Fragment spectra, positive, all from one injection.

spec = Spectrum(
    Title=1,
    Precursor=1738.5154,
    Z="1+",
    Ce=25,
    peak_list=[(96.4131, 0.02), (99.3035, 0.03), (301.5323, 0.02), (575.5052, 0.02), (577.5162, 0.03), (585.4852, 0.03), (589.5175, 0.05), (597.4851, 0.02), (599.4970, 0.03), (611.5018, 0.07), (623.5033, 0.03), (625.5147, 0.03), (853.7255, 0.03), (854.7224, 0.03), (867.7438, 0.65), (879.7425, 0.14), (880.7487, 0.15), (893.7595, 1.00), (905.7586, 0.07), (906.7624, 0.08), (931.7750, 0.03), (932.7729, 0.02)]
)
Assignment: Ion formula probably C112H201O12+. This ion alone may not settle the call. Much of the strong signal is not assigned to this ion. Observed at 1017 s.

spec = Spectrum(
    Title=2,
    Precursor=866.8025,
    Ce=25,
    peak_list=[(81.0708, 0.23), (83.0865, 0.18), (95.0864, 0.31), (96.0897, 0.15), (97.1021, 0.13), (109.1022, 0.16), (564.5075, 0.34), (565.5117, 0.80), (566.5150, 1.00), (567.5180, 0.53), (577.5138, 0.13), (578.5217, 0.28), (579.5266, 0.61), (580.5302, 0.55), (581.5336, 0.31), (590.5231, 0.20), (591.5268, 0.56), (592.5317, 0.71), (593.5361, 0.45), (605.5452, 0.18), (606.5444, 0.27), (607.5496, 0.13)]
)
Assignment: Ion formula probably C57H104NO4+. This ion alone may not settle the call. Estimated probability 0.72. Observed at 1017 s.
Peak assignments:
81.0708: C6H9+
83.0865: C6H11+
95.0864: C7H11+
97.1021: C7H13+
109.1022: C8H13+
567.5180: C39H67O2+
581.5336: C40H69O2+
591.5268: C37H69NO4+•
593.5361: C41H69O2+
605.5452: C38H71NO4+•
606.5444: C42H70O2+•

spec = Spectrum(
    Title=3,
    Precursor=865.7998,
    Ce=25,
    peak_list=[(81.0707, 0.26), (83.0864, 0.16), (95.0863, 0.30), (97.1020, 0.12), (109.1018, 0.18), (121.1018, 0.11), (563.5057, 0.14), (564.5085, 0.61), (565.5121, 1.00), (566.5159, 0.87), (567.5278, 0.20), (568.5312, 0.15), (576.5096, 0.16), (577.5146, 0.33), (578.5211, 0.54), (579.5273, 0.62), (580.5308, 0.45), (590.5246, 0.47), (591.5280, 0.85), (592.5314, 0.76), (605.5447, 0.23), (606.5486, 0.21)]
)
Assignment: The ion is C56H106NaO4+. This ion alone may not settle the call. Observed at 1018 s.

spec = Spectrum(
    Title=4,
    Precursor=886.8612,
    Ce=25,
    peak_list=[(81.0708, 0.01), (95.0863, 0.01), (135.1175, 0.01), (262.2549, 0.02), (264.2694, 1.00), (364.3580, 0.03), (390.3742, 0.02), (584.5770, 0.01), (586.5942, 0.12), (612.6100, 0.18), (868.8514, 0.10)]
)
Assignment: Ion formula probably C58H112NO4+. Observed at 1021 s.

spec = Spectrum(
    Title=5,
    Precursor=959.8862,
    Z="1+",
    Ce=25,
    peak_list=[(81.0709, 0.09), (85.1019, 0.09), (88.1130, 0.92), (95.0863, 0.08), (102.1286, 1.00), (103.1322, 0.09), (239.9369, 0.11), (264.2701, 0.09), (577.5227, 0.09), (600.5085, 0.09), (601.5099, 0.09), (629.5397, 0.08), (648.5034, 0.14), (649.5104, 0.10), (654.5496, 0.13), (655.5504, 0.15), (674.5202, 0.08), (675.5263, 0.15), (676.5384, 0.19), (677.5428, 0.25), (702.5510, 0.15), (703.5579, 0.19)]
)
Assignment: Ion formula probably C61H116NO6+. The selected precursor is its M+1 isotope peak. Estimated probability 0.90. The spectrum may be mixed. Observed at 1021 s.

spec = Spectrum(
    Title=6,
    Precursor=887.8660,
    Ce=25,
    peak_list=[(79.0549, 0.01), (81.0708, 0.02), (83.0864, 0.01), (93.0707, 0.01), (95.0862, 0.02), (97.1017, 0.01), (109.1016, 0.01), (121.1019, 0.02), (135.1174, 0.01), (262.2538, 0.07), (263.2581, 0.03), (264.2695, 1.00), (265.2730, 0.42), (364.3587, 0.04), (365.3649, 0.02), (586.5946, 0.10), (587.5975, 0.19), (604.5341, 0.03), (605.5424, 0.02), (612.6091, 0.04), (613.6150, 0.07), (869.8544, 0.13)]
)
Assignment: Ion formula probably C58H112NO4+. The selected precursor is its M+1 isotope peak. Observed at 1022 s.

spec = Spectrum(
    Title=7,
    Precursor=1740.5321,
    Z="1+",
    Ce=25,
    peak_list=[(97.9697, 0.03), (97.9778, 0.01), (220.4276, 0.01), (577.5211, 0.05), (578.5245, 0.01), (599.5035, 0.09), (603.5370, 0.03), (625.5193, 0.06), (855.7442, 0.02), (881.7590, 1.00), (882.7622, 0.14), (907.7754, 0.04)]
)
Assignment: The ion is C110H204NaO12+. This ion alone may not settle the call. Much of the strong signal is not assigned to this ion. Observed at 1023 s.

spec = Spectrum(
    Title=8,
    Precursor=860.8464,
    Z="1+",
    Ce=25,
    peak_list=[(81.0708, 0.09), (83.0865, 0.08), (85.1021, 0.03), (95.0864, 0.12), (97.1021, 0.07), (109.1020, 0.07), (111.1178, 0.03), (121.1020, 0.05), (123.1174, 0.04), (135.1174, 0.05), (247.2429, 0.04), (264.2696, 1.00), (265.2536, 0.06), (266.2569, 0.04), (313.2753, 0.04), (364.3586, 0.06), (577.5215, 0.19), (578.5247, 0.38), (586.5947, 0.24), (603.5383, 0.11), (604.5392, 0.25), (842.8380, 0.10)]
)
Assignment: Ion C56H110NO4+, likely [M+H]+ of C56H109NO4; structure open. Observed at 1023 s.

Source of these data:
Species: Mus musculus
MS platform: Thermo Q Exactive Plus Orbitrap
Time: 16 weeks
Material: liver
Method: positive mode, reversed phase C18
Treatment: high-fat diet
Genotype: LBP overexpression knock-in (LBP KI/KI)
Sample: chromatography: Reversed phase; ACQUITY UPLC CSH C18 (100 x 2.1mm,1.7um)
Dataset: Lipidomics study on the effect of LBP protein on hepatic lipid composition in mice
